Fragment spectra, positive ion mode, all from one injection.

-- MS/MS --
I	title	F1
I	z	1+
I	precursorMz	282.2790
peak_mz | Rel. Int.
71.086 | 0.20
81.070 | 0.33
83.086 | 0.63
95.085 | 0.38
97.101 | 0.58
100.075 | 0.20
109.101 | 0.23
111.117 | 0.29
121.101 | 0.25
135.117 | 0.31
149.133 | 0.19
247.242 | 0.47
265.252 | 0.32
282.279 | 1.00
Tentatively the lipid FA 18:1 amide (C18H35NO, [M+H]+). Observed at 684 s.
Peaks: 282.279 = C18H36NO+ (precursor); 265.252 = C18H33O+ (loss of NH3); 247.242 = C18H31+ (loss of H2O + NH3); 149.133 = C11H17+ (loss of C7H19NO); 135.117 = C10H15+ (loss of C8H21NO); 121.101 = C9H13+ (loss of C9H23NO); 111.117 = C8H15+ (loss of C10H21NO); 109.101 = C8H13+ (loss of C10H23NO); 100.075 = C5H10NO+ (loss of C13H26); 97.101 = C7H13+ (loss of C11H23NO); 95.085 = C7H11+ (loss of C11H25NO); 83.086 = C6H11+ (loss of C12H25NO); 81.070 = C6H9+; 71.086 = C5H11+

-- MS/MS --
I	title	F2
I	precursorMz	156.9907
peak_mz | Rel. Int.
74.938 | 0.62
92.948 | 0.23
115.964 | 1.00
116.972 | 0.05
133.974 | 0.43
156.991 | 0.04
Reads as inorganic or metal-containing ion. Observed at 689 s.

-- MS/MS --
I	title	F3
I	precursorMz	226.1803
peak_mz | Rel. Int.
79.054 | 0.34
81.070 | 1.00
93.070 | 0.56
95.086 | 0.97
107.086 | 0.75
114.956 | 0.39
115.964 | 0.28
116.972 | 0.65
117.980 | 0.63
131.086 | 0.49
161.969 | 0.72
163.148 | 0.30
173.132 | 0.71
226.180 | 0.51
Likely formula C13H23NO2 ([M+H]+, ion C13H24NO2+). Observed at 709 s.
Peaks: 226.180 = C13H24NO2+ (precursor); 173.132 = C13H17+ (loss of 2 H2O + NH3); 163.148 = C12H19+ (loss of CH5NO2); 131.086 = C10H11+ (loss of C3H13NO2); 107.086 = C8H11+ (loss of C5H13NO2); 95.086 = C7H11+ (loss of C6H13NO2); 93.070 = C7H9+ (loss of C6H15NO2); 81.070 = C6H9+ (loss of C7H15NO2); 79.054 = C6H7+ (loss of C7H17NO2)

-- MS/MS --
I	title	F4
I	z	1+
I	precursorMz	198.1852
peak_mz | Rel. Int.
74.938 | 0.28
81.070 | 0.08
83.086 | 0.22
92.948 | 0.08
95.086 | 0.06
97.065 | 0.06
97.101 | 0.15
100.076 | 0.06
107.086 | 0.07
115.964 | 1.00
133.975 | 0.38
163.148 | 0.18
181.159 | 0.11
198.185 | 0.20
Tentative composition C12H24NO+. May be an in-source fragment. Much of the strong signal is not assigned to this ion. Observed at 711 s.

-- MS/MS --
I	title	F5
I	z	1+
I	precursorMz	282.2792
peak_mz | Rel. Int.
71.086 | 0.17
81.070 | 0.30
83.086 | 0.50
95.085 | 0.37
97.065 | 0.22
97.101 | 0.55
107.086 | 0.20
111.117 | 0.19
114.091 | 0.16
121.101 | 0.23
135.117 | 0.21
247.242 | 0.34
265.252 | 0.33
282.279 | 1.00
Tentatively the lipid FA 18:1 amide (C18H35NO, [M+H]+). Observed at 712 s.
Peaks: 282.279 = C18H36NO+ (precursor); 265.252 = C18H33O+ (loss of NH3); 247.242 = C18H31+ (loss of H2O + NH3); 135.117 = C10H15+ (loss of C8H21NO); 121.101 = C9H13+ (loss of C9H23NO); 114.091 = C6H12NO+ (loss of C12H24); 111.117 = C8H15+ (loss of C10H21NO); 107.086 = C8H11+ (loss of C10H25NO); 97.101 = C7H13+ (loss of C11H23NO); 97.065 = C6H9O+ (loss of C12H27N); 95.085 = C7H11+ (loss of C11H25NO); 83.086 = C6H11+ (loss of C12H25NO); 81.070 = C6H9+; 71.086 = C5H11+

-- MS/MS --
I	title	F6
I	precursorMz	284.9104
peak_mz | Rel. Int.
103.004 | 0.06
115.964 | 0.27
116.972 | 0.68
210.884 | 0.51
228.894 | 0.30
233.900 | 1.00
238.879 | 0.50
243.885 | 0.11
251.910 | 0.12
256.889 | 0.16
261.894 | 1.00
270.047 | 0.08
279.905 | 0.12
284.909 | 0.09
Reads as inorganic or metal-containing ion. Observed at 719 s.

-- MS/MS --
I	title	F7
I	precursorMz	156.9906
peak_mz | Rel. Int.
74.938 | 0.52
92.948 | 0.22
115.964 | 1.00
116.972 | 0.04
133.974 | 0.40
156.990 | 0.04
Reads as inorganic or metal-containing ion. Observed at 719 s.

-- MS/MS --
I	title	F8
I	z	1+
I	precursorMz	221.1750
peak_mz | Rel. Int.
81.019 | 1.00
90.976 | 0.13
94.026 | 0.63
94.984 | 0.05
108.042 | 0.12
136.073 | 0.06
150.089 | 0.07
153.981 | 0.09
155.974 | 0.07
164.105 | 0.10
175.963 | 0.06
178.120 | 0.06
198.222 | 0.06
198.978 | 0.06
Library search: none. Ranked ion formulas (unconfirmed): C11H25O4+ 0.50. If right, neutral C11H24O4, [M+H]+. Observed at 727 s.

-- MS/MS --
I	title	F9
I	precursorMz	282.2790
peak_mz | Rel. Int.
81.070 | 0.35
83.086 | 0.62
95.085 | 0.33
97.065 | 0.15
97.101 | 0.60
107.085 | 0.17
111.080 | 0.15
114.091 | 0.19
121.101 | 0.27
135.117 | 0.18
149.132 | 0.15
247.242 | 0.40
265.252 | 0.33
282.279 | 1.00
Tentatively the lipid FA 18:1 amide (C18H35NO, [M+H]+). Observed at 727 s.
Peaks: 282.279 = C18H36NO+ (precursor); 265.252 = C18H33O+ (loss of NH3); 247.242 = C18H31+ (loss of H2O + NH3); 149.132 = C11H17+ (loss of C7H19NO); 135.117 = C10H15+ (loss of C8H21NO); 121.101 = C9H13+ (loss of C9H23NO); 114.091 = C6H12NO+ (loss of C12H24); 111.080 = C7H11O+ (loss of C11H25N); 107.085 = C8H11+ (loss of C10H25NO); 97.101 = C7H13+ (loss of C11H23NO); 97.065 = C6H9O+ (loss of C12H27N); 95.085 = C7H11+ (loss of C11H25NO); 83.086 = C6H11+ (loss of C12H25NO); 81.070 = C6H9+

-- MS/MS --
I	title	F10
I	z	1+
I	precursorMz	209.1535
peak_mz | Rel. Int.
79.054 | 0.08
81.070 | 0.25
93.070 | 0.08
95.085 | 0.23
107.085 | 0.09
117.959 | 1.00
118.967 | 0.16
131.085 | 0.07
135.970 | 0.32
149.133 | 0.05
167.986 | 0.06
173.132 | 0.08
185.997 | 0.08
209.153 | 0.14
Ion formula C13H21O2+; adduct and structure open. Much of the strong signal is not assigned to this ion. Observed at 727 s.

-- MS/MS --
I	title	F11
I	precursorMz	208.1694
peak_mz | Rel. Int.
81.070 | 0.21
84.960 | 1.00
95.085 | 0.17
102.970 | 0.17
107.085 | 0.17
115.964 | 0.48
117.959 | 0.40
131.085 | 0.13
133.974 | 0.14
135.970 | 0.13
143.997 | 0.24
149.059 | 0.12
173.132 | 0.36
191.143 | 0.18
Tentative composition C13H22NO+. This scan alone may not settle the call. Much of the strong signal is not assigned to this ion. Observed at 729 s.

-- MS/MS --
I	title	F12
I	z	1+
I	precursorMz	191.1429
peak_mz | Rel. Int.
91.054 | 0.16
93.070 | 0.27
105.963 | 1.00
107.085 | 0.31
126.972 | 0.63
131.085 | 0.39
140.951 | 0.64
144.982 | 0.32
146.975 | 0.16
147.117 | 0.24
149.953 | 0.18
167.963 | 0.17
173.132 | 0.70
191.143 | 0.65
Tentative composition C13H19O+. Observed at 730 s.

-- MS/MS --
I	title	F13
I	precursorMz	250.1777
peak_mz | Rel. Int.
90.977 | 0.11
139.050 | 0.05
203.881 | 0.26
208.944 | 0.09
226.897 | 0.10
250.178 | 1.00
Reads as inorganic or metal-containing ion. This scan alone may not settle the call. Observed at 738 s.

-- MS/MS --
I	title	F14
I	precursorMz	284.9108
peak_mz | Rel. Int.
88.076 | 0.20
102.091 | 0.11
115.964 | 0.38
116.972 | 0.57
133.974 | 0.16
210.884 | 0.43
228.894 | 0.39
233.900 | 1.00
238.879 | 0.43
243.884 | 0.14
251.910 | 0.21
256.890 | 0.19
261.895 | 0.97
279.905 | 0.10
Reads as inorganic or metal-containing ion. Observed at 748 s.

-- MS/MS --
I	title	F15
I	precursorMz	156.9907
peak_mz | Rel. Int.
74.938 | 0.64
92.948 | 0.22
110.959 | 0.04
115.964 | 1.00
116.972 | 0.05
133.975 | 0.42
Reads as inorganic or metal-containing ion. Observed at 749 s.

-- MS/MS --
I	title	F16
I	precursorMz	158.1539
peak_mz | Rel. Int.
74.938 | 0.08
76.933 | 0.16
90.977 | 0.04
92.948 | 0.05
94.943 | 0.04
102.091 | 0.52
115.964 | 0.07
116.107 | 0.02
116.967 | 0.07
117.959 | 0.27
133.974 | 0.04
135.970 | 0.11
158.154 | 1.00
Tentative composition C9H20NO+. Observed at 764 s.

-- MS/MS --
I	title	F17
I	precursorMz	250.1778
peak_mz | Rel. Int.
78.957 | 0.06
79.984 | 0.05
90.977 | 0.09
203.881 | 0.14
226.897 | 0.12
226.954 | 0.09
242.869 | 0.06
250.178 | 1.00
Reads as inorganic or metal-containing ion. This scan alone may not settle the call. Observed at 768 s.

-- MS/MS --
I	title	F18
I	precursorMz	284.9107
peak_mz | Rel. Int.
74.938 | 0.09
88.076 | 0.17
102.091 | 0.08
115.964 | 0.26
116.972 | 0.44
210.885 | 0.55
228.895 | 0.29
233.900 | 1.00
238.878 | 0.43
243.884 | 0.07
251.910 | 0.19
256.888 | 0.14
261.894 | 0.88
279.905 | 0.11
Reads as inorganic or metal-containing ion. Observed at 776 s.

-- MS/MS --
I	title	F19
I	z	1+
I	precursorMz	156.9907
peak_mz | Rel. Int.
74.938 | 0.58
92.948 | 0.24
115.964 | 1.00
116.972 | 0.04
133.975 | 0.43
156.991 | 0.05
Reads as inorganic or metal-containing ion. Observed at 778 s.

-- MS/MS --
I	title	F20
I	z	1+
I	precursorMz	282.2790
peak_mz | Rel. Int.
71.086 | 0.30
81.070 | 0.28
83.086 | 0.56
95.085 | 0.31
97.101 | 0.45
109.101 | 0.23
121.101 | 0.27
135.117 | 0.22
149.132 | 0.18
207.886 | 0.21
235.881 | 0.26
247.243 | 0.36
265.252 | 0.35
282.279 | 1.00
Likely formula C18H35NO ([M+H]+, ion C18H36NO+). Likely class: Fatty Acyls. Observed at 784 s.
Peaks: 282.279 = C18H36NO+ (precursor); 265.252 = C18H33O+ (loss of NH3); 149.132 = C11H17+ (loss of C7H19NO); 135.117 = C10H15+ (loss of C8H21NO); 121.101 = C9H13+ (loss of C9H23NO); 109.101 = C8H13+ (loss of C10H23NO); 97.101 = C7H13+ (loss of C11H23NO); 95.085 = C7H11+ (loss of C11H25NO); 83.086 = C6H11+ (loss of C12H25NO); 81.070 = C6H9+; 71.086 = C5H11+

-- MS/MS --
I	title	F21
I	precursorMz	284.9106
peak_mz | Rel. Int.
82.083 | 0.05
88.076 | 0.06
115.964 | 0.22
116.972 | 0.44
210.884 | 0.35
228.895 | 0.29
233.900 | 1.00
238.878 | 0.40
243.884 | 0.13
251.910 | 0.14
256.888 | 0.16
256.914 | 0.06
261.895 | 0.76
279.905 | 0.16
Reads as inorganic or metal-containing ion. Observed at 790 s.

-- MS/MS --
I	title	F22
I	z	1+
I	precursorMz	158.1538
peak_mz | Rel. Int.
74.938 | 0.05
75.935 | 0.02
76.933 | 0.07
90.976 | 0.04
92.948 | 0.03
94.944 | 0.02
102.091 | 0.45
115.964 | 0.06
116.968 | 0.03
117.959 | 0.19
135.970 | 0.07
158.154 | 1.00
Likely formula C9H19NO ([M+H]+, ion C9H20NO+). Observed at 793 s.
Peaks: 158.154 = C9H20NO+ (precursor); 102.091 = C5H12NO+ (loss of C4H8)

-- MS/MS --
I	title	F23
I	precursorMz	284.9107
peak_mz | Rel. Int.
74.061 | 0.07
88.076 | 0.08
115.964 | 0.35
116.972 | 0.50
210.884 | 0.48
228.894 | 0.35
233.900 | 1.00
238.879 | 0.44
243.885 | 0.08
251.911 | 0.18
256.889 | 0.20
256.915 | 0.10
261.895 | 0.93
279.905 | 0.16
Reads as inorganic or metal-containing ion. Observed at 805 s.

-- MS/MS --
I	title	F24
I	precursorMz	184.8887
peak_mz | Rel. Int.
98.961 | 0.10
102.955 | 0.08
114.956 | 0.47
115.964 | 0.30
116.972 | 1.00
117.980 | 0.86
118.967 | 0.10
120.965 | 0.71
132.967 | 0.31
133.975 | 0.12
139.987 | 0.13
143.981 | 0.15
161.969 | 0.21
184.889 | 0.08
Reads as inorganic or metal-containing ion. Observed at 807 s.

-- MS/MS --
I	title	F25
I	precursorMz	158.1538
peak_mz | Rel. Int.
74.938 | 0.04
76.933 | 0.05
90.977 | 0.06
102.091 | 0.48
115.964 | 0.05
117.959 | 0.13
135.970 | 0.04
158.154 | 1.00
Likely formula C9H19NO ([M+H]+, ion C9H20NO+). Observed at 823 s.
Peaks: 158.154 = C9H20NO+ (precursor); 102.091 = C5H12NO+ (loss of C4H8)

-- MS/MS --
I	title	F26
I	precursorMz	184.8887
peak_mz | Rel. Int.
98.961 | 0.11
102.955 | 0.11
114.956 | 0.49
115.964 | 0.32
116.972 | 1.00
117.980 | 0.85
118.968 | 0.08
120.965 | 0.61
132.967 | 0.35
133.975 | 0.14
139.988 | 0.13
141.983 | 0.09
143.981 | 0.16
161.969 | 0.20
Reads as inorganic or metal-containing ion. Observed at 840 s.

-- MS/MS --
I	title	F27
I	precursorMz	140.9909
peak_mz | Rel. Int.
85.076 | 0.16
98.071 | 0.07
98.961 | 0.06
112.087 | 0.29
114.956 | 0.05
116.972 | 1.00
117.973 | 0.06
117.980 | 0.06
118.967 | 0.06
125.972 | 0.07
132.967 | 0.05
Reads as inorganic or metal-containing ion. Observed at 840 s.

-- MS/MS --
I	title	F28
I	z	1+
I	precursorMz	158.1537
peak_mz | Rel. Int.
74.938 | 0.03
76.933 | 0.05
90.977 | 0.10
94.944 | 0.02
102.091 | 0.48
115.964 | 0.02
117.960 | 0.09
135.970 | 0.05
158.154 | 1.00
Likely formula C9H19NO ([M+H]+, ion C9H20NO+). Observed at 853 s.
Peaks: 158.154 = C9H20NO+ (precursor); 102.091 = C5H12NO+ (loss of C4H8)

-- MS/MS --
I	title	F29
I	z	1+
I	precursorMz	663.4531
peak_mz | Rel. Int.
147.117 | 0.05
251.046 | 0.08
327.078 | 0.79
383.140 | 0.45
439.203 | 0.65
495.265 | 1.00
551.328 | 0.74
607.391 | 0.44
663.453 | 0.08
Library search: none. Ranked ion formulas (unconfirmed): C42H64O4P+ 0.75. If right, neutral C42H63O4P, [M+H]+. If C42H64O4P+: main product ions: 607.391 C38H56O4P+, 551.328 C34H48O4P+, 495.265 C30H40O4P+, 439.203 C26H32O4P+, 383.140 C22H24O4P+, 327.078 C18H16O4P+, 251.046 C12H12O4P+, 147.117 C11H15+. Losses from the precursor: C4H8 to 607.391. Observed at 855 s.

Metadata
MS platform: Q Exactive
Sample metadata: run type: blank; method: C18-polar chromatography, positive mode, Q Exactive
Dataset: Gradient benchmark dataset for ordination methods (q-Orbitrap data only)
